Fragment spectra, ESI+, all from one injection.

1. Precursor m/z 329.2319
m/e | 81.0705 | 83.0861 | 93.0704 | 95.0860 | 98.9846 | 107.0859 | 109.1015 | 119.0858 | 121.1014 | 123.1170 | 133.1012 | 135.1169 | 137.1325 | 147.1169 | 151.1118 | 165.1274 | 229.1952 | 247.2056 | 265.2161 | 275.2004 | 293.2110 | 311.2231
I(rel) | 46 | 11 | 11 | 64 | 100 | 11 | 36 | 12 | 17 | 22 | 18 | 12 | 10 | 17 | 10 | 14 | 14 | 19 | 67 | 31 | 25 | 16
assignment | C6H9+ | C6H11+ | C7H9+ | C7H11+ | - | C8H11+ | C8H13+ | C9H11+ | - | C9H15+ | C10H13+ (C8H20O5 lost) | C10H15+ (C8H18O5 lost) | C10H17+ (C8H16O5 lost) | C11H15+ (C7H18O5 lost) | C10H15O+ (C8H18O4 lost) | C11H17O+ (C7H16O4 lost) | C17H25+ (CH8O5 lost) | C17H27O+ (CH6O4 lost) | C17H29O2+ (CH2O2 + H2O lost) | C18H27O2+ (3 H2O lost) | C18H29O3+ (2 H2O lost) | C18H31O4+ (H2O lost)
Which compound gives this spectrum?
Ion formula C18H33O5+; adduct and structure open. Estimated probability 1.00. Retention 9.4 min.

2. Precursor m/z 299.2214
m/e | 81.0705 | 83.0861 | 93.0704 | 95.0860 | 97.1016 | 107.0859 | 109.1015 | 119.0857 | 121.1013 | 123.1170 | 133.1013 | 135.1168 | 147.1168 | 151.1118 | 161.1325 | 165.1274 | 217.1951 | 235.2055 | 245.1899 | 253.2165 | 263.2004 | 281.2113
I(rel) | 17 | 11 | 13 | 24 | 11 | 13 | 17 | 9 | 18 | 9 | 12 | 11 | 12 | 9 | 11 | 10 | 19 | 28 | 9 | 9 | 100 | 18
assignment | C6H9+ | C6H11+ | C7H9+ | C7H11+ | C7H13+ | C8H11+ (C9H20O4 lost) | C8H13+ (C9H18O4 lost) | C9H11+ (C8H20O4 lost) | - | C9H15+ (C8H16O4 lost) | C10H13+ (C7H18O4 lost) | C10H15+ (C7H16O4 lost) | C11H15+ (C6H16O4 lost) | C10H15O+ (C7H16O3 lost) | C12H17+ (C5H14O4 lost) | C11H17O+ (C6H14O3 lost) | C16H25+ (CH6O4 lost) | C16H27O+ (CH2O2 + H2O lost) | C17H25O+ (3 H2O lost) | C16H29O2+ (CH2O2 lost) | C17H27O2+ (2 H2O lost) | C17H29O3+ (H2O lost)
Identity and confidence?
Ion formula C17H31O4+; adduct and structure open. Estimated probability 1.00. Retention 9.8 min.

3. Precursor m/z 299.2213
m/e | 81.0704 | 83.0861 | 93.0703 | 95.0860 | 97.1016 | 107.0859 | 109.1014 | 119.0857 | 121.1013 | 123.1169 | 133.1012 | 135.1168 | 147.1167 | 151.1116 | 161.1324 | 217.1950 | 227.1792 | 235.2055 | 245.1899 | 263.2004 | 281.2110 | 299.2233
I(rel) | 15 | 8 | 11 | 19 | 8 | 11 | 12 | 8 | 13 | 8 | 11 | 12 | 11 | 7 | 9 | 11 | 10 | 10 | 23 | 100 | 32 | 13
assignment | C6H9+ | C6H11+ | C7H9+ | C7H11+ | C7H13+ | C8H11+ (C9H20O4 lost) | C8H13+ (C9H18O4 lost) | C9H11+ (C8H20O4 lost) | - | C9H15+ (C8H16O4 lost) | C10H13+ (C7H18O4 lost) | C10H15+ (C7H16O4 lost) | C11H15+ (C6H16O4 lost) | C10H15O+ (C7H16O3 lost) | C12H17+ (C5H14O4 lost) | C16H25+ (CH6O4 lost) | C17H23+ (H8O4 lost) | C16H27O+ (CH2O2 + H2O lost) | C17H25O+ (3 H2O lost) | C17H27O2+ (2 H2O lost) | C17H29O3+ (H2O lost) | C17H31O4+ precursor
Best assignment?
Ion formula C17H31O4+; adduct and structure open. Estimated probability 1.00. Retention 9.6 min.

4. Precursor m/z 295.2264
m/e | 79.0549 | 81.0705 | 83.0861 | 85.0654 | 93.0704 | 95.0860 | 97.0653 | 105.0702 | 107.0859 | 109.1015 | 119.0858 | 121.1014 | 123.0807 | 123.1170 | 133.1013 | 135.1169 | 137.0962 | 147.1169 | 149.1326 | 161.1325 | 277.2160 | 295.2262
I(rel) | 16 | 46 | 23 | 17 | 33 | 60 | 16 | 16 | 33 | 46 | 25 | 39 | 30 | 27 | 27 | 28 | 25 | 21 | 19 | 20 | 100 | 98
assignment | C6H7+ | C6H9+ | C6H11+ | C5H9O+ | C7H9+ | C7H11+ | C6H9O+ (C12H22O2 lost) | C8H9+ (C10H22O3 lost) | C8H11+ (C10H20O3 lost) | C8H13+ (C10H18O3 lost) | C9H11+ (C9H20O3 lost) | - | - | C9H15+ (C9H16O3 lost) | C10H13+ (C8H18O3 lost) | C10H15+ (C8H16O3 lost) | C9H13O+ (C9H18O2 lost) | C11H15+ (C7H16O3 lost) | C11H17+ (C7H14O3 lost) | C12H17+ (C6H14O3 lost) | - | C18H31O3+ precursor
Identity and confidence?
Ion formula C18H31O3+; adduct and structure open. Estimated probability 1.00. Retention 9.9 min.

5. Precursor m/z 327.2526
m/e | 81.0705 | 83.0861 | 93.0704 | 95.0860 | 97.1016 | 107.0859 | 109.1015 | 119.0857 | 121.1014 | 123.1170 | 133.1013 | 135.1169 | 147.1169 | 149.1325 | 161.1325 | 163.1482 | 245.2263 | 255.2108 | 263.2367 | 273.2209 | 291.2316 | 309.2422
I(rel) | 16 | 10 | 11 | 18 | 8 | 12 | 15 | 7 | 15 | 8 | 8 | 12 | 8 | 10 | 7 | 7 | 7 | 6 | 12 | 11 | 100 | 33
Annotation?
Ion formula C19H35O4+; adduct and structure open. Retention 10.2 min.

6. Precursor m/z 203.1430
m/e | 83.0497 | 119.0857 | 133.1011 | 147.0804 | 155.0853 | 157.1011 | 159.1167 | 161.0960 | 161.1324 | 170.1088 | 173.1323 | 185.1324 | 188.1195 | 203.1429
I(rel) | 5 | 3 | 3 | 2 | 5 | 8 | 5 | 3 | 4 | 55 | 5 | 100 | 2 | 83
assignment | C5H7O+ (C9H12 lost) | - | - | - | C12H11+ (C2H8O lost) | C12H13+ (C2H6O lost) | C12H15+ (C2H4O lost) | - | C12H17+ (C2H2O lost) | C13H14+• | C13H17+ (CH2O lost) | C14H17+ (H2O lost) | - | C14H19O+ precursor
Best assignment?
Likely formula C14H18O ([M+H]+, ion C14H19O+). Estimated probability 0.71. Retention 10.0 min.

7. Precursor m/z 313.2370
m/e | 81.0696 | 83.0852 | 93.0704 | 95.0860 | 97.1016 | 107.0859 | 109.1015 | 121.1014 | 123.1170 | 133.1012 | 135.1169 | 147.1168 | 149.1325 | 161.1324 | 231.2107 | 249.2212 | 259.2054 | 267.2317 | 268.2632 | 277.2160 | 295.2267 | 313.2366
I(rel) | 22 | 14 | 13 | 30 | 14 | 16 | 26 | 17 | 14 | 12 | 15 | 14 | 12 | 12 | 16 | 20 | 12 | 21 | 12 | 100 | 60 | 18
assignment | C6H9+ | C6H11+ | C7H9+ | C7H11+ | C7H13+ | C8H11+ | C8H13+ | - | C9H15+ (C9H18O4 lost) | C10H13+ (C8H20O4 lost) | C10H15+ (C8H18O4 lost) | C11H15+ (C7H18O4 lost) | C11H17+ (C7H16O4 lost) | C12H17+ (C6H16O4 lost) | C17H27+ (CH6O4 lost) | C17H29O+ (CH2O2 + H2O lost) | C18H27O+ (3 H2O lost) | C17H31O2+ (CH2O2 lost) | - | C18H29O2+ (2 H2O lost) | C18H31O3+ (H2O lost) | C18H33O4+ precursor
Annotation?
Likely formula C18H32O4 ([M+H]+, ion C18H33O4+). Estimated probability 0.77. Retention 10.0 min.

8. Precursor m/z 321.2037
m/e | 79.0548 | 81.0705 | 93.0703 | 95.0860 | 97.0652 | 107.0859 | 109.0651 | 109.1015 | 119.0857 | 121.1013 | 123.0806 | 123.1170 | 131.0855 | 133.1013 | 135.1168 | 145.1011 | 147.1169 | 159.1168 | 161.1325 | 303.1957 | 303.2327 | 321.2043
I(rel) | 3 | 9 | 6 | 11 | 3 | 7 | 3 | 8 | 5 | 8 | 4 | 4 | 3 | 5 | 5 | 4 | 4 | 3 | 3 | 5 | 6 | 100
assignment | C6H7+ | C6H9+ | C7H9+ | C7H11+ | C6H9O+ | C8H11+ | C7H9O+ | C8H13+ | C9H11+ | - | - | C9H15+ (C8H15NaO4 lost) | C10H11+ (C7H19NaO4 lost) | C10H13+ (C7H17NaO4 lost) | C10H15+ (C7H15NaO4 lost) | C11H13+ (C6H17NaO4 lost) | C11H15+ (C6H15NaO4 lost) | C12H15+ (C5H15NaO4 lost) | C12H17+ (C5H13NaO4 lost) | - | - | C17H30NaO4+ precursor
Identity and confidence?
Ion formula probably C17H30NaO4+. Estimated probability 0.59. Retention 9.8 min.

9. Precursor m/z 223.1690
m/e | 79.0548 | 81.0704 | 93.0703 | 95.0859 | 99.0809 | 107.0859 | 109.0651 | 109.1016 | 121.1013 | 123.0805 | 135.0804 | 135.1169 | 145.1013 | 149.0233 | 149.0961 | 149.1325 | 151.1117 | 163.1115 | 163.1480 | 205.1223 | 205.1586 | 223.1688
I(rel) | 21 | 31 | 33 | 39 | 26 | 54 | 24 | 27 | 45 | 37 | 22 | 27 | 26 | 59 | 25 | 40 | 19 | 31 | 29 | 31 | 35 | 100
assignment | C6H7+ (C8H16O2 lost) | C6H9+ (C8H14O2 lost) | C7H9+ (C7H14O2 lost) | C7H11+ (C7H12O2 lost) | C6H11O+ (C8H12O lost) | C8H11+ (C6H12O2 lost) | C7H9O+ (C7H14O lost) | C8H13+ (C6H10O2 lost) | - | - | C9H11O+ (C5H12O lost) | C10H15+ (C4H8O2 lost) | C11H13+ (C3H10O2 lost) | - | C10H13O+ (C4H10O lost) | C11H17+ (C3H6O2 lost) | C10H15O+ (C4H8O lost) | C11H15O+ (C3H8O lost) | C12H19+ (C2H4O2 lost) | - | C14H21O+ (H2O lost) | C14H23O2+ precursor
Annotation?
Ion formula C14H23O2+; adduct and structure open. Estimated probability 1.00. Retention 9.5 min.

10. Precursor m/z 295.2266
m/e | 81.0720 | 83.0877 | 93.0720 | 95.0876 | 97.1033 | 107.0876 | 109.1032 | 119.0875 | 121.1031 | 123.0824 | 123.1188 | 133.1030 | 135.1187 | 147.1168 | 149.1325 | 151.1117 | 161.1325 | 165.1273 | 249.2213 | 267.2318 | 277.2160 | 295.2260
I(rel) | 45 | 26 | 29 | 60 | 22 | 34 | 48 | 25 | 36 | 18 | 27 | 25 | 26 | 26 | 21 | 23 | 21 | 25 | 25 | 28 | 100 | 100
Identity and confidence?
Ion formula C18H31O3+; adduct and structure open. A better scan would help confirm this. Much of the strong signal is not assigned to this ion. Retention 10.0 min.

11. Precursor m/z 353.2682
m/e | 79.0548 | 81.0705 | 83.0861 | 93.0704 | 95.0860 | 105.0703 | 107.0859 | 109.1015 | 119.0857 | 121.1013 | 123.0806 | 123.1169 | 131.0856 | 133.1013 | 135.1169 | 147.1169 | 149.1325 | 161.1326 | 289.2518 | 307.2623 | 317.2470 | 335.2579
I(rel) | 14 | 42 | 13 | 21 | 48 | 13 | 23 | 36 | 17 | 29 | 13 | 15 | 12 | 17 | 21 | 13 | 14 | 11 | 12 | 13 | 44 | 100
assignment | C6H7+ | C6H9+ | C6H11+ | C7H9+ | C7H11+ | C8H9+ | C8H11+ | C8H13+ | C9H11+ | - | - | C9H15+ | C10H11+ | C10H13+ | C10H15+ | C11H15+ | C11H17+ | C12H17+ (C9H20O4 lost) | - | - | - | -
Annotation?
Ion formula C21H37O4+; adduct and structure open. Estimated probability 1.00. Retention 10.1 min.

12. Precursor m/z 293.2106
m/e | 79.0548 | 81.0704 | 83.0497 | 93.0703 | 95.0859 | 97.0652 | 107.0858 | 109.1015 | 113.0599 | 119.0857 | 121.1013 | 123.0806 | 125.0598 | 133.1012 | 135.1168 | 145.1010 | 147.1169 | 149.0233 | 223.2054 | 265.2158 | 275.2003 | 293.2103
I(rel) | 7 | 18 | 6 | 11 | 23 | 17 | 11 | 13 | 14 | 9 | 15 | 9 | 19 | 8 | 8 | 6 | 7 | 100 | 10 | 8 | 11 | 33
assignment | C6H7+ | C6H9+ | C5H7O+ | C7H9+ | C7H11+ (C11H18O3 lost) | C6H9O+ (C12H20O2 lost) | C8H11+ (C10H18O3 lost) | C8H13+ (C10H16O3 lost) | C6H9O2+ (C12H20O lost) | C9H11+ (C9H18O3 lost) | - | - | C7H9O2+ (C11H20O lost) | C10H13+ (C8H16O3 lost) | C10H15+ (C8H14O3 lost) | C11H13+ (C7H16O3 lost) | C11H15+ (C7H14O3 lost) | - | C15H27O+ (C3H2O2 lost) | - | - | C18H29O3+ precursor
Identity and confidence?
Ion formula C18H29O3+; adduct and structure open. Estimated probability 1.00. Retention 9.5 min.

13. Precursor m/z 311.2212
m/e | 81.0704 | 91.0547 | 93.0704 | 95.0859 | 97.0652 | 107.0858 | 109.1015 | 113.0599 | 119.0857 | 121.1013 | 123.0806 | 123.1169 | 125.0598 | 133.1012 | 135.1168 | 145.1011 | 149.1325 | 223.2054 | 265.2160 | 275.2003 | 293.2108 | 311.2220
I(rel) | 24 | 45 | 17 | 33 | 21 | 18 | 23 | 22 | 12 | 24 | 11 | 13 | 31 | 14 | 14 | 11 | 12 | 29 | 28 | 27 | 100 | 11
assignment | C6H9+ | C7H7+ | C7H9+ | C7H11+ | C6H9O+ | C8H11+ | C8H13+ | C6H9O2+ (C12H22O2 lost) | C9H11+ (C9H20O4 lost) | - | - | C9H15+ (C9H16O4 lost) | C7H9O2+ (C11H22O2 lost) | C10H13+ (C8H18O4 lost) | C10H15+ (C8H16O4 lost) | C11H13+ (C7H18O4 lost) | C11H17+ (C7H14O4 lost) | C15H27O+ (C3H4O3 lost) | C17H29O2+ (CH2O2 lost) | - | - | C18H31O4+ precursor
Identity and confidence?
Ion formula C18H31O4+; adduct and structure open. Estimated probability 0.99. Retention 9.5 min.

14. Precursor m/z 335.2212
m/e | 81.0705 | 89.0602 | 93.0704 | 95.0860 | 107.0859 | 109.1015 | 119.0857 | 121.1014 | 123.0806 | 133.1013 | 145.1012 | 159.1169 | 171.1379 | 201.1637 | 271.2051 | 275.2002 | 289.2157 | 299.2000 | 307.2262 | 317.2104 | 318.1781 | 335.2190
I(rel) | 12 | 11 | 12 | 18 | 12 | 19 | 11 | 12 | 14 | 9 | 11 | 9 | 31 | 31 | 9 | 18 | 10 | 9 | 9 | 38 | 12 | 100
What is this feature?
Losses from the precursor: 2 H2O to 299.2000, CH2O2 to 289.2157, C2H4O2 to 275.2002, CH2O2 + H2O to 271.2051. Fragments with one fitting formula: 159.1169 C12H15+, 145.1012 C11H13+, 133.1013 C10H13+, 119.0857 C9H11+, 109.1015 C8H13+, 107.0859 C8H11+, 95.0860 C7H11+, 93.0704 C7H9+, 89.0602 C4H9O2+, 81.0705 C6H9+. No formula scored well. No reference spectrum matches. Retention 9.5 min.

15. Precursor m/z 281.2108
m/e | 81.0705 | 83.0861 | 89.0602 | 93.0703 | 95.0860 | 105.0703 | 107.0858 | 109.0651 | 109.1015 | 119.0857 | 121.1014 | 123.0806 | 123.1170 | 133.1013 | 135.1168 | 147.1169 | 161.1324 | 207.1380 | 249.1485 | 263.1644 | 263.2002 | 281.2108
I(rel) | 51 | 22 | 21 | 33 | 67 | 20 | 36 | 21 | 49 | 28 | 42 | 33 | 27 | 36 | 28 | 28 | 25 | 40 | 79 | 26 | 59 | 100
assignment | C6H9+ | C6H11+ (C11H18O3 lost) | - | C7H9+ (C10H20O3 lost) | C7H11+ (C10H18O3 lost) | C8H9+ (C9H20O3 lost) | C8H11+ (C9H18O3 lost) | C7H9O+ (C10H20O2 lost) | C8H13+ (C9H16O3 lost) | C9H11+ (C8H18O3 lost) | - | - | C9H15+ (C8H14O3 lost) | C10H13+ (C7H16O3 lost) | C10H15+ (C7H14O3 lost) | C11H15+ (C6H14O3 lost) | C12H17+ (C5H12O3 lost) | C13H19O2+ (C4H10O lost) | - | - | - | C17H29O3+ precursor
Which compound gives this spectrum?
Ion formula C17H29O3+; adduct and structure open. Estimated probability 0.99. Retention 9.5 min.

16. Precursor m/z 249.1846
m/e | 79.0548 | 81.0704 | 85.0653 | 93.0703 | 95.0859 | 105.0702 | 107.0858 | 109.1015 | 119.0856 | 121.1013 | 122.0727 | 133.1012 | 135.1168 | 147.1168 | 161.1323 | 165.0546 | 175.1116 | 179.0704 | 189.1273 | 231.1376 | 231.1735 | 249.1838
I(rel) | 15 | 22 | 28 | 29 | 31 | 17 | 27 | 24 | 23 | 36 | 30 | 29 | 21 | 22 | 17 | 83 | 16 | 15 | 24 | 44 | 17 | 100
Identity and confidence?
Fragments with one fitting formula: 147.1168 C11H15+, 135.1168 C10H15+, 133.1012 C10H13+, 119.0856 C9H11+, 109.1015 C8H13+, 107.0858 C8H11+, 105.0702 C8H9+, 95.0859 C7H11+, 93.0703 C7H9+, 85.0653 C5H9O+, 81.0704 C6H9+, 79.0548 C6H7+. No formula scored well. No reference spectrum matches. Retention 9.7 min.

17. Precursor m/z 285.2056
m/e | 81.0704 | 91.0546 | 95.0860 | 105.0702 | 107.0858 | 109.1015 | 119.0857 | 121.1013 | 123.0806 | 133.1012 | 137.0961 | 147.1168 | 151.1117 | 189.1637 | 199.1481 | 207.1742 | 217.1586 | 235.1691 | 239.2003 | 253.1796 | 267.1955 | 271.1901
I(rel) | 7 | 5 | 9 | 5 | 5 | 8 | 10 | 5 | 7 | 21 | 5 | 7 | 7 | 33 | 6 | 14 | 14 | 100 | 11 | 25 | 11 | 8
assignment | C6H9+ | C7H7+ (C9H22O4 lost) | C7H11+ (C9H18O4 lost) | C8H9+ (C8H20O4 lost) | C8H11+ (C8H18O4 lost) | C8H13+ (C8H16O4 lost) | C9H11+ (C7H18O4 lost) | - | - | C10H13+ (C6H16O4 lost) | C9H13O+ (C7H16O3 lost) | C11H15+ (C5H14O4 lost) | C10H15O+ (C6H14O3 lost) | C14H21+ (C2H8O4 lost) | C15H19+ (CH10O4 lost) | C14H23O+ (C2H6O3 lost) | C15H21O+ (CH8O3 lost) | C15H23O2+ (CH6O2 lost) | C15H27O2+ (CH2O2 lost) | C15H25O3+ (CH4O lost) | C16H27O3+ (H2O lost) | -
Identity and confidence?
Likely formula C16H28O4 ([M+H]+, ion C16H29O4+). Estimated probability 0.88. Retention 10.1 min.

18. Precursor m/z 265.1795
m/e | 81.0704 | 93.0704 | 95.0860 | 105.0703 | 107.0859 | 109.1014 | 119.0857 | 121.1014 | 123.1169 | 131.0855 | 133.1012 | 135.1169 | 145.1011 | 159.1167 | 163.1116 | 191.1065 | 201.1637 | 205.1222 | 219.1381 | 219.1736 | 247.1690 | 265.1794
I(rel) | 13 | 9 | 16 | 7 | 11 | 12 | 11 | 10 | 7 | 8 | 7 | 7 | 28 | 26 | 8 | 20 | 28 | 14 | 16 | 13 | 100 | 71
assignment | C6H9+ (C10H16O3 lost) | C7H9+ (C9H16O3 lost) | C7H11+ (C9H14O3 lost) | C8H9+ (C8H16O3 lost) | C8H11+ (C8H14O3 lost) | C8H13+ (C8H12O3 lost) | C9H11+ (C7H14O3 lost) | - | C9H15+ (C7H10O3 lost) | C10H11+ (C6H14O3 lost) | C10H13+ (C6H12O3 lost) | C10H15+ (C6H10O3 lost) | C11H13+ (C5H12O3 lost) | C12H15+ (C4H10O3 lost) | C11H15O+ (C5H10O2 lost) | C12H15O2+ (C4H10O lost) | C15H21+ (CH2O2 + H2O lost) | C13H17O2+ (C3H8O lost) | C14H19O2+ (C2H6O lost) | - | C16H23O2+ (H2O lost) | C16H25O3+ precursor
What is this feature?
Likely formula C16H24O3 ([M+H]+, ion C16H25O3+). Estimated probability 0.88. Retention 9.5 min.

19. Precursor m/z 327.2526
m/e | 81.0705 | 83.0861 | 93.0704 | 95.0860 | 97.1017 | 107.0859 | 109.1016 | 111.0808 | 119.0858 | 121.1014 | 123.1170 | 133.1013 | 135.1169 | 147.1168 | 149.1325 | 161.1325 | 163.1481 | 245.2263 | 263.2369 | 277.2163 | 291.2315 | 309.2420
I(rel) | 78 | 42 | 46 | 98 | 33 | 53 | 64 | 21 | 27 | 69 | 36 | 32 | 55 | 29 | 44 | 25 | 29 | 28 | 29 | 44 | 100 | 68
assignment | C6H9+ | C6H11+ | C7H9+ | C7H11+ | C7H13+ | C8H11+ | C8H13+ | C7H11O+ | C9H11+ | - | C9H15+ | C10H13+ (C9H22O4 lost) | C10H15+ (C9H20O4 lost) | C11H15+ (C8H20O4 lost) | C11H17+ (C8H18O4 lost) | C12H17+ (C7H18O4 lost) | C12H19+ (C7H16O4 lost) | C18H29+ (CH6O4 lost) | C18H31O+ (CH2O2 + H2O lost) | C18H29O2+ (CH6O2 lost) | - | -
Which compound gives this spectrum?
Ion formula C19H35O4+; adduct and structure open. Estimated probability 1.00. Retention 10.0 min.

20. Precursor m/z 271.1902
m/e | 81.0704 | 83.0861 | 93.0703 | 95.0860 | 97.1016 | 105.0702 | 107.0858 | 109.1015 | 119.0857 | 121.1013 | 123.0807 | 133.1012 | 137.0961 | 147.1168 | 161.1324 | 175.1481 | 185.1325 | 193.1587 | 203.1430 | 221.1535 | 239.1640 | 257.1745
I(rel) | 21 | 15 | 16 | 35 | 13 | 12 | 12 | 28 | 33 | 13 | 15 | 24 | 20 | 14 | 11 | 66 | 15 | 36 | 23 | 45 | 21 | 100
assignment | C6H9+ (C9H18O4 lost) | C6H11+ (C9H16O4 lost) | C7H9+ (C8H18O4 lost) | C7H11+ (C8H16O4 lost) | C7H13+ (C8H14O4 lost) | C8H9+ (C7H18O4 lost) | C8H11+ (C7H16O4 lost) | C8H13+ (C7H14O4 lost) | C9H11+ (C6H16O4 lost) | - | - | C10H13+ (C5H14O4 lost) | C9H13O+ (C6H14O3 lost) | C11H15+ (C4H12O4 lost) | C12H17+ (C3H10O4 lost) | C13H19+ (C2H8O4 lost) | C14H17+ (CH10O4 lost) | C13H21O+ (C2H6O3 lost) | C14H19O+ (CH8O3 lost) | C14H21O2+ (CH6O2 lost) | C14H23O3+ (CH4O lost) | C14H25O4+ (CH2 lost)
What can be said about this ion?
A weak lead: FA 14:2;O2 methyl ester, C15H26O4, [M+H]+. Estimated probability 0.55. Retention 10.0 min.

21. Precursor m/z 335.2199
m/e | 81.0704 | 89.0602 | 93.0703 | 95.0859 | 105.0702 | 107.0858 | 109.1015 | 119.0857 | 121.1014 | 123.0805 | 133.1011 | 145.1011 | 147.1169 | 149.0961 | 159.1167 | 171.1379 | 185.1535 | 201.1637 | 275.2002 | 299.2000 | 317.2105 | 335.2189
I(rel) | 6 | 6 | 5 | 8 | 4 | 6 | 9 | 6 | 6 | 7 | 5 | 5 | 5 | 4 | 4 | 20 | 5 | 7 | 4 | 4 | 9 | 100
assignment | C6H9+ | - | C7H9+ | C7H11+ | C8H9+ | C8H11+ | C8H13+ | C9H11+ | - | - | C10H13+ | C11H13+ (C7H19NaO4 lost) | C11H15+ (C7H17NaO4 lost) | C10H13O+ (C8H19NaO3 lost) | C12H15+ (C6H17NaO4 lost) | C10H19O2+ (C8H13NaO2 lost) | C11H21O2+ (C7H11NaO2 lost) | C15H21+ (C3H11NaO4 lost) | - | - | C18H30NaO3+ (H2O lost) | C18H32NaO4+ precursor
What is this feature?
Likely formula C18H32O4 ([M+Na]+, ion C18H32NaO4+). A better scan would help confirm this. Estimated probability 0.71. Retention 9.5 min.

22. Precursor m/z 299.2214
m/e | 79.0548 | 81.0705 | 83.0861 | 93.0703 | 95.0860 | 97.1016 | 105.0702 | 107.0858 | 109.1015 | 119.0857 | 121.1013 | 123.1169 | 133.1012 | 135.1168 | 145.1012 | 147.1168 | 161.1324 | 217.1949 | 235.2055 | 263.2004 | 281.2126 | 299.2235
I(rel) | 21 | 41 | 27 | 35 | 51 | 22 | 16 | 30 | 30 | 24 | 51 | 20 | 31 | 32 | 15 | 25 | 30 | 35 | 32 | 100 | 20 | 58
assignment | C6H7+ | C6H9+ | C6H11+ | C7H9+ | C7H11+ | C7H13+ | C8H9+ (C9H22O4 lost) | C8H11+ (C9H20O4 lost) | C8H13+ (C9H18O4 lost) | C9H11+ (C8H20O4 lost) | - | C9H15+ (C8H16O4 lost) | C10H13+ (C7H18O4 lost) | C10H15+ (C7H16O4 lost) | C11H13+ (C6H18O4 lost) | C11H15+ (C6H16O4 lost) | C12H17+ (C5H14O4 lost) | C16H25+ (CH6O4 lost) | C16H27O+ (CH2O2 + H2O lost) | C17H27O2+ (2 H2O lost) | C17H29O3+ (H2O lost) | C17H31O4+ precursor
Which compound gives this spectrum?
Ion formula C17H31O4+; adduct and structure open. Estimated probability 1.00. Retention 10.0 min.

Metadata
Source given for the study: environmental samples
Instrument: Q Exactive
Storage ph: 2
Dose: 100 ng
Time: 20 h
Treatment: xenobiotic mix spike
Material: seawater extracted on PPL resin
Setting: coastal seawater pier
Data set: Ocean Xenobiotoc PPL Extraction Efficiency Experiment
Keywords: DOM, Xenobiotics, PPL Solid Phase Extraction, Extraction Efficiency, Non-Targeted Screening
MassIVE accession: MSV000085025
